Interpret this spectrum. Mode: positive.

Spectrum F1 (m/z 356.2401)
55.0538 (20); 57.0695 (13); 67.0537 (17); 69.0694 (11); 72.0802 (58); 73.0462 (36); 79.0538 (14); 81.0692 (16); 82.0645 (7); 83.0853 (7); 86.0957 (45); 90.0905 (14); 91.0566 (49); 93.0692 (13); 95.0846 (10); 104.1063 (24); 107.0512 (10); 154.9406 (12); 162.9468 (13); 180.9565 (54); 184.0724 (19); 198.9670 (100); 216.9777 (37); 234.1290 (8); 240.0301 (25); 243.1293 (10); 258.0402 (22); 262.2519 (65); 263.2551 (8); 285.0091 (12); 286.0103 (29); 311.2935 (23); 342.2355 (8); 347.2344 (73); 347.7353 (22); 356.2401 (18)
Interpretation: Fragments with one fitting formula: 104.1063 C5H14NO+, 95.0846 C7H11+, 93.0692 C7H9+, 90.0905 C4H12NO+, 86.0957 C5H12N+, 83.0853 C6H11+, 82.0645 C5H8N+, 81.0692 C6H9+, 79.0538 C6H7+, 72.0802 C4H10N+, 69.0694 C5H9+, 67.0537 C5H7+, 57.0695 C4H9+, 55.0538 C4H7+. Formula: undetermined. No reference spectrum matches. RT = 910 s

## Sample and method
Species: Homo sapiens
Instrument: Orbitrap Fusion Lumos
Sample metadata: material: plasma (NIST RM 8231 suite); extract: cold ethanol protein precipitation; method: C18 HSS T3, positive mode; group: suite 2 material C
Project: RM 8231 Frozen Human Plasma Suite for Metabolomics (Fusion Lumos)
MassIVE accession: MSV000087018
